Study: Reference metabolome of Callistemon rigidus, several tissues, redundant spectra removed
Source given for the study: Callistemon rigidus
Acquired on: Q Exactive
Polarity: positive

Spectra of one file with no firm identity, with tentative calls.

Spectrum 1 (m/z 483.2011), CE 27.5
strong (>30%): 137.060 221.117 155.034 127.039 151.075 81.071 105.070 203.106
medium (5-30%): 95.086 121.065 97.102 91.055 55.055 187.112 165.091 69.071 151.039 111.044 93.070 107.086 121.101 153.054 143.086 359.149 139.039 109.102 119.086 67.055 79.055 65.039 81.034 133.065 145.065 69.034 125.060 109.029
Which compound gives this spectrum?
Tentative formulas, best first: C27H31O8+, score 0.84. If C27H31O8+: fragment formulas: 221.117 C13H17O3+, 155.034 C7H7O4+, 151.075 C9H11O2+, 137.060 C8H9O2+, 127.039 C6H7O3+, 81.071 C6H9+.

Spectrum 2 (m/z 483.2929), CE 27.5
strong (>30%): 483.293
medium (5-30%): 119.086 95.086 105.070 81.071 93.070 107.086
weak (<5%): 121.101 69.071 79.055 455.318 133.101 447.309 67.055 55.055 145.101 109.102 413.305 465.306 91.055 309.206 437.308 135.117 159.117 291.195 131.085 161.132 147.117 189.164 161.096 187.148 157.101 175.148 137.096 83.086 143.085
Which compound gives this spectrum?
Tentative formulas, best first: C24H44NaO8+, score 0.21. Small ions: 121.101 C9H13+, 119.086 C9H11+, 107.086 C8H11+, 105.070 C8H9+, 95.086 C7H11+, 93.070 C7H9+, 81.071 C6H9+, 79.055 C6H7+.

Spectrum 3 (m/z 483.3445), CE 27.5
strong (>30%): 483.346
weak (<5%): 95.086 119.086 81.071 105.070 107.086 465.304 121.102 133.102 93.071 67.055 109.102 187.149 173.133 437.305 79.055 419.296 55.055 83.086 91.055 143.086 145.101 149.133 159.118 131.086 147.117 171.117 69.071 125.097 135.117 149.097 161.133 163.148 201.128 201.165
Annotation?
Peaks explained: 119.086 C9H11+, 95.086 C7H11+, 81.071 C6H9+. Likely formula C29H48O4 ([M+Na]+, ion C29H48NaO4+).
Possible structures for C29H48O4 [M+Na]+ (probability): Lexacalcitol, C=C1C(=CC=C2CCCC3(C)C2CCC3C(C)OCCCC(O)(CC)CC)CC(O)CC1O: 40%; C=C1C(=CC=C2CCCC3(C)C2CCC3C(C)COCCC(O)(CC)CC)CC(O)CC1O: 5%; C=C(COCC(O)(CCC)CCC)C1CCC2C(=CC=C3CC(O)CC(O)C3)CCCC12C: 4%; C=C(COCCCC(O)(CC)CC)C1CCC2C(=CC=C3CC(O)CC(O)C3)CCCC12C: 3%; something else: 48%

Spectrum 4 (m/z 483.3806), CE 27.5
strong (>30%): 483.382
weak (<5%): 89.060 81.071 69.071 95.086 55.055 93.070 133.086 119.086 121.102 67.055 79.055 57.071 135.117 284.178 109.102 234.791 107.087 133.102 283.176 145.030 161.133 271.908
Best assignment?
Fragment formulas: 119.086 C9H11+, 95.086 C7H11+, 93.070 C7H9+, 81.071 C6H9+, 69.071 C5H9+, 55.055 C4H7+. Likely formula C30H52O3 ([M+Na]+, ion C30H52NaO3+).

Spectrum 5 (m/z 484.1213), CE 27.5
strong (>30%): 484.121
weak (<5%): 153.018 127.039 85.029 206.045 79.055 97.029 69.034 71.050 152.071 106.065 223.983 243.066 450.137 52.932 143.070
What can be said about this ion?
Tentative formulas, best first: C22H23NNaO10+, score 0.65. If right, neutral C22H23NO10, [M+Na]+. If C22H23NNaO10+: main product ions: 206.045 C10H8NO4+, 153.018 C7H5O4+, 127.039 C6H7O3+, 85.029 C4H5O2+.

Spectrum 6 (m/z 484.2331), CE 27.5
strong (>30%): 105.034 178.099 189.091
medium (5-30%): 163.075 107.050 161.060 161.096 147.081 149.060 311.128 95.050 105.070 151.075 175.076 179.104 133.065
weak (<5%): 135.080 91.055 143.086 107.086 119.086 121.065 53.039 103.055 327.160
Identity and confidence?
Assigned ions: 189.091 C12H13O2+, 163.075 C10H11O2+, 107.050 C7H7O+, 105.034 C7H5O+. Ion formula probably C27H34NO7+.

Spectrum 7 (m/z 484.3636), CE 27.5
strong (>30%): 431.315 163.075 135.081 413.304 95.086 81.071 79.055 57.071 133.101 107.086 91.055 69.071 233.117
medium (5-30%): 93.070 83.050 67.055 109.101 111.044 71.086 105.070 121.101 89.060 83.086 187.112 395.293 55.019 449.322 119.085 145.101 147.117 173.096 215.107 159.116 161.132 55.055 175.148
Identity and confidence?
Peaks explained: 431.315 C27H43O4+, 163.075 C10H11O2+, 135.081 C9H11O+. Ion formula probably C27H50NO6+.

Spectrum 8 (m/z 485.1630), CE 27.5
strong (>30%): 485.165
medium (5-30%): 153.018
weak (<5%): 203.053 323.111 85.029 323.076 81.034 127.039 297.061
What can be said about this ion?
Fragments: 203.053 C6H12NaO6+, 153.018 C7H5O4+. Ion formula probably C20H30NaO12+.

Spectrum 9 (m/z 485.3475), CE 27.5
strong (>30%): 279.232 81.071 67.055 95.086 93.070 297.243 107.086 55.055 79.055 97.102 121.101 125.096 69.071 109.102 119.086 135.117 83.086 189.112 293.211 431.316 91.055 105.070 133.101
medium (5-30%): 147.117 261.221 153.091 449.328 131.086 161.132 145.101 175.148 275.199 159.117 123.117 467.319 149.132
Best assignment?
Neutral losses: 2 H2O to 449.328, 3 H2O to 431.316. Small ions: 125.096 C8H13O+, 121.101 C9H13+, 107.086 C8H11+, 97.102 C7H13+, 95.086 C7H11+, 93.070 C7H9+, 81.071 C6H9+, 79.055 C6H7+.

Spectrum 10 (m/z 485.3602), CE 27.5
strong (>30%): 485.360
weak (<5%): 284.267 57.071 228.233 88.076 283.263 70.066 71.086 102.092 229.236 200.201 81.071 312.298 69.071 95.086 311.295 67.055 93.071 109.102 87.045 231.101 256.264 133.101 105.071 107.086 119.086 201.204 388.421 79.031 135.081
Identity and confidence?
Small ions: 119.086 C9H11+, 109.102 C8H13+, 105.071 C8H9+, 102.092 C5H12NO+, 93.071 C7H9+, 88.076 C4H10NO+, 87.045 C4H7O2+, 81.071 C6H9+.

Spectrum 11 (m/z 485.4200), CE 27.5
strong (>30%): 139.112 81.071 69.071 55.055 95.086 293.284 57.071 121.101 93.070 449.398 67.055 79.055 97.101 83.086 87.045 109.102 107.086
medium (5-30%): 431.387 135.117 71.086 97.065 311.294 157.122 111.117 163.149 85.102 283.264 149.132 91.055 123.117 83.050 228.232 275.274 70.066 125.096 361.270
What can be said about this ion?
Small ions: 139.112 C9H15O+, 121.101 C9H13+, 97.101 C7H13+, 95.086 C7H11+, 93.070 C7H9+, 87.045 C4H7O2+, 83.086 C6H11+, 81.071 C6H9+.

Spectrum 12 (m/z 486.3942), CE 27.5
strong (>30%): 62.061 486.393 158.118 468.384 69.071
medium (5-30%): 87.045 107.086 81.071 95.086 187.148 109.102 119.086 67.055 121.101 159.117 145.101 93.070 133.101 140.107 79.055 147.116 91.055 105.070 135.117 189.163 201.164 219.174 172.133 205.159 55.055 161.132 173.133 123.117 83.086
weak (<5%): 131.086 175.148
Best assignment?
Peaks explained: 468.384 C31H50NO2+, 158.118 C8H16NO2+, 107.086 C8H11+, 87.045 C4H7O2+, 69.071 C5H9+, 62.061 C2H8NO+. Likely formula C31H51NO3 ([M+H]+, ion C31H52NO3+).

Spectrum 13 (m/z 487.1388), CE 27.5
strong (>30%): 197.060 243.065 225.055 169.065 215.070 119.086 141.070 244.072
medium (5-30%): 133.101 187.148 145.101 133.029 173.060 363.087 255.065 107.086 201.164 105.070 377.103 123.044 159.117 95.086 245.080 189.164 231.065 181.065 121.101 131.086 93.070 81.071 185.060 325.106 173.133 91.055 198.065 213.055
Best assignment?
Tentative formulas, best first: C28H23O8+, score 0.85. If C28H23O8+: assigned ions: 243.065 C14H11O4+, 225.055 C14H9O3+, 215.070 C13H11O3+, 197.060 C13H9O2+, 169.065 C12H9O+, 119.086 C9H11+.

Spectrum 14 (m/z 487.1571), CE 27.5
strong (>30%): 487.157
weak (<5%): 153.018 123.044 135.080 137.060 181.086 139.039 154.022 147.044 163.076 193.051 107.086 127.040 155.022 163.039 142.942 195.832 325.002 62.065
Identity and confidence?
Assigned ions: 181.086 C10H13O3+, 153.018 C7H5O4+, 139.039 C7H7O3+, 137.060 C8H9O2+, 135.080 C9H11O+, 123.044 C7H7O2+. Ion formula probably C23H28NaO10+.

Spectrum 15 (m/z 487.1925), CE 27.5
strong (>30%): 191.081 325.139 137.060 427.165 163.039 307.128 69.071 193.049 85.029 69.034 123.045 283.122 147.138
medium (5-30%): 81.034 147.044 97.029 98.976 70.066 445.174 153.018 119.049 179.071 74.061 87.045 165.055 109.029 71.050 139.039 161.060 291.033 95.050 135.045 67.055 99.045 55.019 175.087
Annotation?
Neutral losses: C6H10O5 to 325.139. Small ions: 147.138 C8H19O2+, 139.039 C7H7O3+, 123.045 C7H7O2+, 109.029 C6H5O2+, 99.045 C5H7O2+, 97.029 C5H5O2+, 95.050 C6H7O+, 87.045 C4H7O2+.

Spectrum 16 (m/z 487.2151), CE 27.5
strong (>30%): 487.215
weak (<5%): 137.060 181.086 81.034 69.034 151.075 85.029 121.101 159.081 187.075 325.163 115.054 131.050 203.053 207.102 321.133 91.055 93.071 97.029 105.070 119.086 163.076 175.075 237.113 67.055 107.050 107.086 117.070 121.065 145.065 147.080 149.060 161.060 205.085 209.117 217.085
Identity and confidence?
Peaks explained: 181.086 C10H13O3+, 137.060 C8H9O2+. Ion formula probably C21H36NaO11+.
